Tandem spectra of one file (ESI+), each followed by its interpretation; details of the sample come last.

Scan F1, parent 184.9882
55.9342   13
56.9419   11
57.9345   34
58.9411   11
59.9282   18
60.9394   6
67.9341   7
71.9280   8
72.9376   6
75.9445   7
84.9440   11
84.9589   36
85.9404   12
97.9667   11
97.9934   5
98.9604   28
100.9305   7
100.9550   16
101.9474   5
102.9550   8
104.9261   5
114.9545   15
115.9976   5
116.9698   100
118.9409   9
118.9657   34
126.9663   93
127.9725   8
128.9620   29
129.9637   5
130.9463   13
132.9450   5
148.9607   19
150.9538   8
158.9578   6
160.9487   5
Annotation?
Likely inorganic or metal-containing ion. Estimated probability 0.80. Elutes at 12.2 min.

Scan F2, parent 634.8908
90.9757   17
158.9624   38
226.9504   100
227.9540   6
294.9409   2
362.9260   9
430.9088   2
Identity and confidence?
Likely inorganic or metal-containing ion. Estimated probability 0.80. Elutes at 12.2 min.

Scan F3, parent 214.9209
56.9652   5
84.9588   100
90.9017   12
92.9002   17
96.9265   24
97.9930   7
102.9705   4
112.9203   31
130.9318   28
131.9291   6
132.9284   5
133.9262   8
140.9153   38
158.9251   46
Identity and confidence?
Likely inorganic or metal-containing ion. Estimated probability 0.80. Elutes at 12.3 min.

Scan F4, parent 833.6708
86.0943   3
146.9832   2
184.0719   100 (C5H15NO4P+)
185.0724   4
650.5817   4
651.5942   3
652.5985   4
653.6094   2
774.5768   4
775.5284   2
775.5794   3
776.5898   7
777.6016   4
What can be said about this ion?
Tentatively the lipid PC 38:1 (C46H90NO8P, [M+NH4]+). A better scan would help confirm this. Estimated probability 0.59. Elutes at 8.9 min.

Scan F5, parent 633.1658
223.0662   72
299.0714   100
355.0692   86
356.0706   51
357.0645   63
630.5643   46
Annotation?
Likely siloxane background ion. A better scan would help confirm this. Estimated probability 0.92. Elutes at 9.0 min.

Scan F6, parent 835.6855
86.0958   9 (C5H12N+)
146.9798   7
184.0718   100 (C5H15NO4P+)
185.0763   8
599.5297   2
627.5244   2
628.5315   4
649.5190   5 (C36H74O7P+)
650.5180   6 (C35H73NO7P+)
650.5755   3
651.5228   5
651.5815   4
652.5457   3
652.5979   12 (C44H78NO2+)
653.6094   10
654.6118   3
723.5096   3
773.5024   10
774.5088   6
774.5779   5
775.5164   6
776.5931   17
777.5981   10
778.6121   10
782.5607   13
832.5820   13
833.5819   14
833.6602   8
Best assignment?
Ion formula probably C46H96N2O8P+. Estimated probability 0.56. Elutes at 8.1 min.

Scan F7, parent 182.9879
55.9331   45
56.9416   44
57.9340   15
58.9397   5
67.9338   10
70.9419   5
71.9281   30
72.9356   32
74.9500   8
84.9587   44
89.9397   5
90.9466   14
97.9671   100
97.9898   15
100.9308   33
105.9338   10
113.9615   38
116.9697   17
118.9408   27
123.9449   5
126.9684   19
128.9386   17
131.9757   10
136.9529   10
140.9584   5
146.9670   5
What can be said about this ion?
Likely inorganic or metal-containing ion. Estimated probability 0.80. Elutes at 12.3 min.

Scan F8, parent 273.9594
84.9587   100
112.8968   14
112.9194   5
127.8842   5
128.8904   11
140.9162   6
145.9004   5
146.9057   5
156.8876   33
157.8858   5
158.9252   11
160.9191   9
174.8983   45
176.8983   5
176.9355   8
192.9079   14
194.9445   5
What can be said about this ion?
Likely inorganic or metal-containing ion. Estimated probability 0.80. Elutes at 12.3 min.

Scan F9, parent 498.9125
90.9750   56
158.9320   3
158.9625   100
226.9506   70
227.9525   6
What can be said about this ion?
Likely inorganic or metal-containing ion. Estimated probability 0.80. Elutes at 12.1 min.

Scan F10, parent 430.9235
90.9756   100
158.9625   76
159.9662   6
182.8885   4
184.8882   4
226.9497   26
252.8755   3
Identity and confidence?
Likely inorganic or metal-containing ion. Estimated probability 0.80. Elutes at 12.1 min.

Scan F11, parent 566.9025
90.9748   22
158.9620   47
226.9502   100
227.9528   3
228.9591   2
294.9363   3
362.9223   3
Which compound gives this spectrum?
Likely inorganic or metal-containing ion. Estimated probability 0.80. Elutes at 12.2 min.

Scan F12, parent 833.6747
86.0992   3
146.9827   7 (C4H4O4P+)
184.0715   100 (C5H15NO4P+)
185.0763   8
437.2041   2
572.8580   2
629.5480   2
649.5212   7
650.5809   6
651.5392   8
651.5923   5
652.5351   4
652.6013   5
653.5489   3
653.6021   4
654.6201   3
773.5100   7
774.5109   4
774.5808   10
775.5163   4
775.5779   7
776.6008   14
777.5919   6
778.6088   5
809.6486   3
What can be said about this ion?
Likely formula C46H90NO8P ([M+NH4]+, ion C46H94N2O8P+). Estimated probability 0.72. Elutes at 8.4 min.

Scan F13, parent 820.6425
184.0720   100 (C5H15NO4P+)
185.0754   16
186.0762   2
570.3411   2
758.4987   2
759.5325   5
808.5865   11
809.5862   6
810.5989   4
816.5950   4
816.7000   20
817.5888   6
817.6435   4
817.7066   15
818.6096   20
818.7062   2
Identity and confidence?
Ion formula probably C45H91NO9P+. Estimated probability 0.64. Elutes at 8.8 min.

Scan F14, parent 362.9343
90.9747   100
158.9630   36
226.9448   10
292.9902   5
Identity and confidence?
Likely salt cluster ion: C2H9O10SNa6+. Estimated probability 0.97. Elutes at 12.1 min.

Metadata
Mass spectrometer: maXis
Sample metadata: run type: blank
Study: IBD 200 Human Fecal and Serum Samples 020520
